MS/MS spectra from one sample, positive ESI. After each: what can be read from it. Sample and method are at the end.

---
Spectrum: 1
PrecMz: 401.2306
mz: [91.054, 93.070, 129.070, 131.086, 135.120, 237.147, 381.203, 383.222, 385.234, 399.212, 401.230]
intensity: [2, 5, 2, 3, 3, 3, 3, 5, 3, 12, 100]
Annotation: Tentative composition C22H34NaO5+. tR 5.5 min.

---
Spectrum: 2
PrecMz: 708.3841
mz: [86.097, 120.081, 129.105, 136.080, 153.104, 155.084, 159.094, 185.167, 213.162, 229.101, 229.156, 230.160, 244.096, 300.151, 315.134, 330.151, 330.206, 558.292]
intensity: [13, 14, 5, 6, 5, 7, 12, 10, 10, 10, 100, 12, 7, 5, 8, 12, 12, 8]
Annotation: By mass alone: 86.097 C5H12N+. No formula scored well. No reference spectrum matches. tR 4.5 min.

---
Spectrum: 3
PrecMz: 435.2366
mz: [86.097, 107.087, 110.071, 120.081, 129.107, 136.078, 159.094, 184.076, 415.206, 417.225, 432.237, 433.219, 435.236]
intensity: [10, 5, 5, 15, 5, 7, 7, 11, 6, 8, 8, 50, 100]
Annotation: Precursor loses H2O to 417.225. By mass alone: 107.087 C8H11+, 86.097 C5H12N+. No formula scored well. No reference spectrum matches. tR 4.6 min.

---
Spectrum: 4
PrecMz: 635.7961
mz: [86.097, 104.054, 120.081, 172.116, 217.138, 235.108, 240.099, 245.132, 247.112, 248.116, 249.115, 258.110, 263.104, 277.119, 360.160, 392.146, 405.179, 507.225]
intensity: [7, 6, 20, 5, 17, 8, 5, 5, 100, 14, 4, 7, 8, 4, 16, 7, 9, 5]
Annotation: By mass alone: 86.097 C5H12N+. No formula scored well. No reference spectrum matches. tR 4.8 min.

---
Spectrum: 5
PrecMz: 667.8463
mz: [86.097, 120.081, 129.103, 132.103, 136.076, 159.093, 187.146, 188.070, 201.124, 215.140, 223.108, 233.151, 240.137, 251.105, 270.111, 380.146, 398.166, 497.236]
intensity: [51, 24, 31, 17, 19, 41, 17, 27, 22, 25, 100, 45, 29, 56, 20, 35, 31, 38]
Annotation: By mass alone: 86.097 C5H12N+. No formula scored well. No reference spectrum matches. tR 4.4 min.

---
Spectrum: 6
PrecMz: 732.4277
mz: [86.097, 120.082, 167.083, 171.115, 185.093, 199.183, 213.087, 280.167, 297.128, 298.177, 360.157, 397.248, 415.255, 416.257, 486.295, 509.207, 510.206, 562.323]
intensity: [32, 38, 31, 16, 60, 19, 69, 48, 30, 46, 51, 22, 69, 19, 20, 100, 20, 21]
assignment: ["C5H12N+", null, "C8H11N2O2+", "C8H15N2O2+", "C8H13N2O3+", "C11H23N2O+", "C9H13N2O4+", "C14H22N3O3+", null, null, null, null, null, null, null, null, null, null]
Annotation: Tentative composition C36H58N7O9+. tR 4.4 min.

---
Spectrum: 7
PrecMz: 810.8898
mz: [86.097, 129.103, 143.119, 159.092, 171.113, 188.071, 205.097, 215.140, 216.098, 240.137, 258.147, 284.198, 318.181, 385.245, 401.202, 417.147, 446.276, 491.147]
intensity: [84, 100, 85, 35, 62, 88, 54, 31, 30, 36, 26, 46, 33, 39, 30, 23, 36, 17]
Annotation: By mass alone: 159.092 C10H11N2+, 86.097 C5H12N+. No formula scored well. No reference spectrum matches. tR 4.4 min.

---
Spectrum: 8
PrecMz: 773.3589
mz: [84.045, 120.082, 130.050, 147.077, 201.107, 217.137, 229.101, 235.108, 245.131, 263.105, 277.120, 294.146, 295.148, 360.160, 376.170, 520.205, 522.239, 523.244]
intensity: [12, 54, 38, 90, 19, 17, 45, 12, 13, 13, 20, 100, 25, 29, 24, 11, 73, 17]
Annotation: By mass alone: 84.045 C4H6NO+. No formula scored well. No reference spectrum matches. tR 4.9 min.

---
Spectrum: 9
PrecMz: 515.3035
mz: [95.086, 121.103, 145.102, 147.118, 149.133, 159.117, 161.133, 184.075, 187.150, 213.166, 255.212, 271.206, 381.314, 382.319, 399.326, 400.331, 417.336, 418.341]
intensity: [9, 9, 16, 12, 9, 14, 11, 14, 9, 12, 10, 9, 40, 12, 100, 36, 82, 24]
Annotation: Likely formula C27H46O7S ([M+H]+, ion C27H47O7S+). tR 5.7 min.

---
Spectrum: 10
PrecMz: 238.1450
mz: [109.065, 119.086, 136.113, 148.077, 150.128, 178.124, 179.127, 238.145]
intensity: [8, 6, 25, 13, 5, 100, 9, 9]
assignment: ["C7H9O+", "C9H11+", "C9H14N+", "C9H10NO+", "C10H16N+", "C11H16NO+", null, "precursor"]
Annotation: Likely formula C13H19NO3 ([M+H]+, ion C13H20NO3+). tR 5.5 min.

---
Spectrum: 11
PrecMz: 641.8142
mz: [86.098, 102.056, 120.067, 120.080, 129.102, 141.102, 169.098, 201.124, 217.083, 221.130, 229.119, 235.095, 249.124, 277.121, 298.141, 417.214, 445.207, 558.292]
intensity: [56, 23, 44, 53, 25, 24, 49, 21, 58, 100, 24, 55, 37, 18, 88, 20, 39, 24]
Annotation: By mass alone: 102.056 C4H8NO2+, 86.098 C5H12N+. No formula scored well. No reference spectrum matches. tR 4.4 min.

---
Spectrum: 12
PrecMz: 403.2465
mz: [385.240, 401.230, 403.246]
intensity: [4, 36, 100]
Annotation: Tentative composition C22H36NaO5+. tR 5.5 min.

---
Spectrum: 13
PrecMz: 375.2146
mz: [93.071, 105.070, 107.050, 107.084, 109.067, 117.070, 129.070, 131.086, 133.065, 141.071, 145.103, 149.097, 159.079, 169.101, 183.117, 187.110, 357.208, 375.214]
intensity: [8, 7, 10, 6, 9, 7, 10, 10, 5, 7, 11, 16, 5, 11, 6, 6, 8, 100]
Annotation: By mass alone: 145.103 C11H13+, 141.071 C11H9+, 131.086 C10H11+, 129.070 C10H9+, 117.070 C9H9+, 105.070 C8H9+, 93.071 C7H9+. No formula scored well. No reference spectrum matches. tR 5.1 min.

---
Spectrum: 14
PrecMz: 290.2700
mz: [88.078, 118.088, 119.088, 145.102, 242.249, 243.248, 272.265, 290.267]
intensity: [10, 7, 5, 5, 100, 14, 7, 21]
assignment: [null, "C5H12NO2+", null, null, "C15H32NO+", null, null, "precursor"]
Annotation: Likely formula C16H35NO3 ([M+H]+, ion C16H36NO3+). Likely class: Organonitrogen compounds. tR 5.3 min.
Chance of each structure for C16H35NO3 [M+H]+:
- N,N-bis(2-hydroxyethyl)dodecan-1-amine oxide, CCCCCCCCCCCC[N+]([O-])(CCO)CCO (0.46)
- not listed (0.54)

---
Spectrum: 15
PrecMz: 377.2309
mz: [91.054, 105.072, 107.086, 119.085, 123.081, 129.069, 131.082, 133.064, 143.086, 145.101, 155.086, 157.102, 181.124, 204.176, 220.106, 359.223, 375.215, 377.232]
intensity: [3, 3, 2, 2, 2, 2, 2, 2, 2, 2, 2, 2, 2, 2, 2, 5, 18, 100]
assignment: [null, "C8H9+", "C8H11+", null, "C8H11O+", null, null, "C7H10NaO+", "C11H11+", null, "C12H11+", "C12H13+", "C11H17O2+", null, null, "C20H32NaO4+", null, "precursor"]
Annotation: Composition C20H34NaO5+; not identified further. Likely class: Fatty Acyls. tR 5.4 min.

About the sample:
Organism: Kyphosus
Instrument: maXis
Material: gut digesta
Extract: 50% MeOH/H2O
Method: polar C18, ESI positive, DDA, maXis HD
Gut section: pyloric caeca
Study: Fishgut Samples from Kona June 2019
Tags: fish, gut, GI tract, pyloric caecum, stomach
